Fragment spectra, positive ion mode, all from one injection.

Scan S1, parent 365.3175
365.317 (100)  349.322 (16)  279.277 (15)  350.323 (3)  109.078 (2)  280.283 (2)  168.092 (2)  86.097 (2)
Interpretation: Composition C22H41N2O2+; not identified further. A better scan would help confirm this. Observed at 424 s.

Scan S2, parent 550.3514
184.073 (100)  461.264 (56)(C23H42O7P+ loss of C4H11NO)  341.305 (31)(C21H41O3+)  548.296 (20)  207.998 (12)  443.251 (12)  462.268 (12)  342.311 (8)  185.078 (7)  195.003 (5)  125.001 (4)(C2H6O4P+)  381.301 (4)(C23H41O4+)  86.098 (4)  120.966 (4)  550.357 (3)  463.267 (3)  176.993 (2)
Interpretation: Probably PC 19:1, C27H52NO8P, as [M+H]+. Estimated probability 0.73. Observed at 447 s.

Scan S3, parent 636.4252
184.074 (100)  185.076 (10)  636.425 (10)(C32H63NO9P+ (precursor))  125.000 (6)(C2H6O4P+)  86.096 (3)
Interpretation: Likely formula C32H62NO9P ([M+H]+, ion C32H63NO9P+). Estimated probability 0.85. Observed at 472 s.

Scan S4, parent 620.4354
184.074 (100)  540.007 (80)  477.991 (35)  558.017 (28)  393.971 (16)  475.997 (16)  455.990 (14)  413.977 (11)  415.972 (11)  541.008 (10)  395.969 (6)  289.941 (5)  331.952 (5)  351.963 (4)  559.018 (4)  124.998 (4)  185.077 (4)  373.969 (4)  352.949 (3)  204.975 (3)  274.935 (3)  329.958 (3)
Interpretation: Likely formula C32H62NO8P ([M+H]+, ion C32H63NO8P+). Observed at 484 s.

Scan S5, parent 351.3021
333.292 (100)(C21H37N2O+ loss of H2O)  351.302 (55)(C21H39N2O2+ (precursor))  291.281 (41)(C19H35N2+ loss of C2H4O2)  303.280 (27)(C20H35N2+ loss of CH4O2)  334.292 (18)  169.099 (10)  292.286 (8)  276.255 (6)  315.284 (6)  109.077 (5)  121.076 (4)(C7H9N2+)
Interpretation: Tentative composition C21H39N2O2+. Estimated probability 0.89. Observed at 486 s.

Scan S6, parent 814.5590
184.073 (100)  207.999 (12)  814.553 (12)(C42H82NNaO10P+ (precursor))  755.487 (11)(C39H73NaO10P+ loss of C3H9N)  631.500 (10)  757.491 (7)  632.490 (5)  415.132 (4)  185.077 (4)
Interpretation: Tentative composition C42H82NNaO10P+. This ion alone may not settle the call. Estimated probability 0.85. Observed at 496 s.

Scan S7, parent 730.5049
184.073 (100)  339.290 (13)(C21H39O3+)  293.211 (11)(C18H29O3+)  125.002 (6)  340.295 (5)  185.082 (4)  367.256 (4)  545.424 (4)
Interpretation: Tentative composition C39H73NO9P+. Likely class: Glycerophospholipids. Estimated probability 0.81. Observed at 565 s.

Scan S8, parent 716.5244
337.275 (100)(C21H37O3+)  282.280 (30)(C18H36NO+)  338.278 (21)  184.073 (12)  283.283 (6)  339.285 (3)  380.258 (3)
Interpretation: [M+H]+ of C39H74NO8P; a weak lead is CCCCCC=CCC=CCCCCCCCC(=O)OCC(O)COP(=O)(O)OCCNC(=O)CCCCCCCCCCCCCCC or something close to it. Likely class: Glycerophospholipids. Estimated probability 0.63. Observed at 592 s.
Structure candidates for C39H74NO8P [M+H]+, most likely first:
CCCCCC=CCC=CCCCCCCCC(=O)OCC(O)COP(=O)(O)OCCNC(=O)CCCCCCCCCCCCCCC (63%)
CCCCCC=CCC=CCCCCCCCC(=O)OC(CO)COP(=O)(O)OC(CN)C(=O)CCCCCCCCCCCCCCC (5%)
other (32%)

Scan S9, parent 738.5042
402.239 (100)  184.074 (75)  337.275 (27)(C21H37O3+)  304.261 (26)(C18H35NNaO+)  403.242 (24)  457.243 (20)  738.503 (16)(C39H74NNaO8P+ (precursor))  361.276 (15)  282.280 (11)(C18H36NO+)  338.286 (8)(C24H36N+)  384.229 (7)  322.269 (6)(C18H37NNaO2+)  458.237 (6)  283.288 (5)
Interpretation: Tentative composition C39H74NNaO8P+. Likely class: Glycerophospholipids. Estimated probability 0.87. Observed at 593 s.

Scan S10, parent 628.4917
560.504 (100)  561.505 (42)  562.505 (15)  226.950 (11)  158.965 (9)  561.456 (8)  90.978 (5)(C3NaO2+)
Interpretation: Tentative composition C37H67NNaO5+. This ion alone may not settle the call. Estimated probability 0.51. Observed at 681 s.

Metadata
Source given for the study: food metagenome
Instrument: maXis
Sample metadata: strain: organic, Sun Fed Ranch; method: C18 RP-UHPLC, positive ESI, maXis Impact; material: ground meat; extract: ethanol-water (19:1)
Study: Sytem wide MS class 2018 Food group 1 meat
Tags: meat, food, GFOP
